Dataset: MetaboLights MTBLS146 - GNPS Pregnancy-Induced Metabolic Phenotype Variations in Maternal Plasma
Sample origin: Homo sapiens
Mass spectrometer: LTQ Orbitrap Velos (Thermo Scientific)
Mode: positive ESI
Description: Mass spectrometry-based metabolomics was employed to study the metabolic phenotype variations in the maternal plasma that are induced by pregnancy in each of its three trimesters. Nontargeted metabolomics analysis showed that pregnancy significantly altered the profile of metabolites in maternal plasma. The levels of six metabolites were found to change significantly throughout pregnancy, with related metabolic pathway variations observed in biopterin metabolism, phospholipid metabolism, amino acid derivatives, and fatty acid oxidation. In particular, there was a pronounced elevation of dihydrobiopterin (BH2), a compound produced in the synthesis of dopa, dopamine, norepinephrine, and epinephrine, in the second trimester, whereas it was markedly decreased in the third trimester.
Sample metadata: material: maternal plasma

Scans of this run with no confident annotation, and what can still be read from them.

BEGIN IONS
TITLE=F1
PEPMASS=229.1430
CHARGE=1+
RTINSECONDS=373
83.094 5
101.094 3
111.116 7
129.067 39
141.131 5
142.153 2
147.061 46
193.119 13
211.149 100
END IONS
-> Composition C12H21O4+; not identified further. A better scan would help confirm this. Some main peaks are unassigned, so the spectrum may be mixed.

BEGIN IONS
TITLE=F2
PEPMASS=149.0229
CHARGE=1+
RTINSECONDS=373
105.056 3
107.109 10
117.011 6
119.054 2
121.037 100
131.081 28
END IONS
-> Tentative composition C8H5O3+. A better scan would help confirm this. Some main peaks are unassigned, so the spectrum may be mixed.

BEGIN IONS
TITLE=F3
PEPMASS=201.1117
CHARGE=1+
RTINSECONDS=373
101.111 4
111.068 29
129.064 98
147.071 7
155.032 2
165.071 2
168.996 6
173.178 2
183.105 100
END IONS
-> Tentative composition C10H17O4+. A better scan would help confirm this. Some main peaks are unassigned, so the spectrum may be mixed.

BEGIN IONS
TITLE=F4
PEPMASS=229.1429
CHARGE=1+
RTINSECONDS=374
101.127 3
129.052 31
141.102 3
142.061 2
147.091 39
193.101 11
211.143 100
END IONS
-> Tentative composition C12H21O4+. A better scan would help confirm this. Some main peaks are unassigned, so the spectrum may be mixed.

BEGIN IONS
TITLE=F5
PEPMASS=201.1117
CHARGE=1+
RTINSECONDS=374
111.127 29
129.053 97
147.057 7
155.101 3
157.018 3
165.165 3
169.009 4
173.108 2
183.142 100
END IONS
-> Tentative composition C10H17O4+. A better scan would help confirm this. Some main peaks are unassigned, so the spectrum may be mixed.

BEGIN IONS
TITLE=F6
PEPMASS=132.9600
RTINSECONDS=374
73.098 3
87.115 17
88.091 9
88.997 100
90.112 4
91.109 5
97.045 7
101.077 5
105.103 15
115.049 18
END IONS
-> Likely inorganic or metal-containing ion. A better scan would help confirm this. Estimated probability 0.78.

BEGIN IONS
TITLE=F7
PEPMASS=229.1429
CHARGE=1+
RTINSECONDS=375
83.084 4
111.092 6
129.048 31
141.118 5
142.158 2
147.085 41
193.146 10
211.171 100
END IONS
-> Tentative composition C12H21O4+. A better scan would help confirm this. Some main peaks are unassigned, so the spectrum may be mixed.

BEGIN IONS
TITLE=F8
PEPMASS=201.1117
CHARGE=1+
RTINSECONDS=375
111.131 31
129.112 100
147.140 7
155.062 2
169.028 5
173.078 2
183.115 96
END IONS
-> Tentative composition C10H17O4+. A better scan would help confirm this. Some main peaks are unassigned, so the spectrum may be mixed.

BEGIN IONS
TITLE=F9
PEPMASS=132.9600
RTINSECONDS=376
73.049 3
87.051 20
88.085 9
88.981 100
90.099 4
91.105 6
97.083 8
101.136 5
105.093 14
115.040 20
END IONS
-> Likely inorganic or metal-containing ion. A better scan would help confirm this. Estimated probability 0.78.

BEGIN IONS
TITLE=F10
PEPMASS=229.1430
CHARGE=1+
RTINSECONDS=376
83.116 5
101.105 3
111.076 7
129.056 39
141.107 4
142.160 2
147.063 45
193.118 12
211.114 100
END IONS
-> Composition C12H21O4+; not identified further. A better scan would help confirm this. Some main peaks are unassigned, so the spectrum may be mixed.

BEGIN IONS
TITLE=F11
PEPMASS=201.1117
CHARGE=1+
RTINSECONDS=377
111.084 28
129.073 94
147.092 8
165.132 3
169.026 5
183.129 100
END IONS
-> Tentative composition C10H17O4+. A better scan would help confirm this. Some main peaks are unassigned, so the spectrum may be mixed.

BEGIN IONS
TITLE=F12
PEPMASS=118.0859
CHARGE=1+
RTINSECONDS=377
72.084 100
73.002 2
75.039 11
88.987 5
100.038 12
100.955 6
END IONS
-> Tentative composition C5H12NO2+.

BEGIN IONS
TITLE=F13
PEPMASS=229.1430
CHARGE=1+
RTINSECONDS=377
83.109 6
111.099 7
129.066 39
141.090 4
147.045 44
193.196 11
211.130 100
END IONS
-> Tentative composition C12H21O4+. A better scan would help confirm this.

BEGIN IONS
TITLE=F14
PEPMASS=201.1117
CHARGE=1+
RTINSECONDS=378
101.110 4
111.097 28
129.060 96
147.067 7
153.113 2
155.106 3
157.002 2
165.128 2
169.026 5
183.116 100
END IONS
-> Tentative composition C10H17O4+. A better scan would help confirm this. Some main peaks are unassigned, so the spectrum may be mixed.

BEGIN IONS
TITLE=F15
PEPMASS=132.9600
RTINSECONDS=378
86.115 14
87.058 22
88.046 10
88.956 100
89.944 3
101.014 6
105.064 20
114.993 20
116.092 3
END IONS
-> Likely inorganic or metal-containing ion. A better scan would help confirm this. Estimated probability 0.78.
